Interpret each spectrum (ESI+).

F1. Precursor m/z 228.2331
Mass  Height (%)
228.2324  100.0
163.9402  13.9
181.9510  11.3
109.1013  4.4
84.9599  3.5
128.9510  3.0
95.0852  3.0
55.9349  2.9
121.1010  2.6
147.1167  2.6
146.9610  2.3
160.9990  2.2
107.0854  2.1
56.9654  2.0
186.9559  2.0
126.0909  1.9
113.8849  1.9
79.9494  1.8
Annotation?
Reads as inorganic or metal-containing ion. A better scan would help confirm this. RT 2.2 min.

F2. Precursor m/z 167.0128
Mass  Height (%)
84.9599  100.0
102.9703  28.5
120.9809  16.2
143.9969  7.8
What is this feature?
Reads as inorganic or metal-containing ion. RT 2.2 min.

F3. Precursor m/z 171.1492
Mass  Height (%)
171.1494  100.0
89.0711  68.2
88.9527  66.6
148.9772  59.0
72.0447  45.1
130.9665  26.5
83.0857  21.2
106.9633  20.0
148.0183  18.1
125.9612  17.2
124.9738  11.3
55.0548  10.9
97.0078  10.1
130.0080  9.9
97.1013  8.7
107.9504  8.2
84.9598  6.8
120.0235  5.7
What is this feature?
C9H19N2O+; most likely C9H18N2O as [M+H]+. No structure assigned. RT 2.2 min.

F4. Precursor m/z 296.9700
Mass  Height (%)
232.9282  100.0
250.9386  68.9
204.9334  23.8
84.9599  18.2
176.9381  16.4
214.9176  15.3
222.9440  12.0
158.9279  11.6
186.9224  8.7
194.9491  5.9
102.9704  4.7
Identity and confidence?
Reads as inorganic or metal-containing ion. RT 2.2 min.

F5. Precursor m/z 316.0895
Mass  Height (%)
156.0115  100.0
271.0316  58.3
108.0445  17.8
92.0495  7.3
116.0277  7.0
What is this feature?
Ion formula probably C13H15N3NaO5+. Another ion of the same compound would help confirm this. Some main peaks are unassigned, so the spectrum may be mixed. RT 2.1 min.

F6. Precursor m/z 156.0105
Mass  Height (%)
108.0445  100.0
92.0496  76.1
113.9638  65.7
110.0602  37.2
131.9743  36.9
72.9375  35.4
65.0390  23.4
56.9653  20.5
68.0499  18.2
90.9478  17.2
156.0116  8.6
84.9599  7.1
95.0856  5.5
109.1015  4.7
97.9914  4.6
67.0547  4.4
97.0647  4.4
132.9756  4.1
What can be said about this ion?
C6H6NO2S+; most likely C6H5NO2S as [M+H]+. No structure assigned. RT 2.1 min.
Fragment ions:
m/z 156.0116 C6H6NO2S+ (precursor)
m/z 113.9638 C3NO2S+
m/z 108.0445 C6H6NO+
m/z 92.0496 C6H6N+
m/z 68.0499 C4H6N+
m/z 65.0390 C5H5+

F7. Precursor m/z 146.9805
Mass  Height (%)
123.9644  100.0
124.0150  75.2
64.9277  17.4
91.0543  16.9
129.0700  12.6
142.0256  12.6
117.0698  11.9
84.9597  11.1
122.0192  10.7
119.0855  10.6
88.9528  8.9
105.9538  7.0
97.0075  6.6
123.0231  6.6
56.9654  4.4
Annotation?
No formula scored well. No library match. RT 2.2 min.

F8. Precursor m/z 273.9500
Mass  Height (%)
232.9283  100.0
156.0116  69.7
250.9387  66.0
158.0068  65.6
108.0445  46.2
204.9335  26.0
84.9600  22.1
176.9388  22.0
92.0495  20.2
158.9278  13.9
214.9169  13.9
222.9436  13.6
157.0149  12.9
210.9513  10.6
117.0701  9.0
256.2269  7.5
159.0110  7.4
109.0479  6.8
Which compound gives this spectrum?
Reads as inorganic or metal-containing ion. A better scan would help confirm this. RT 2.2 min.

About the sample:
Instrument: Q Exactive
Study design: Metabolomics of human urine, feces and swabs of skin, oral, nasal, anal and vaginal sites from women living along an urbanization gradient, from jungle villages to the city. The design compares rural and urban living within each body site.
Run type: blank
Method: C18 positive ESI, Q Exactive
Project: Amerindians UrbanizationGradient
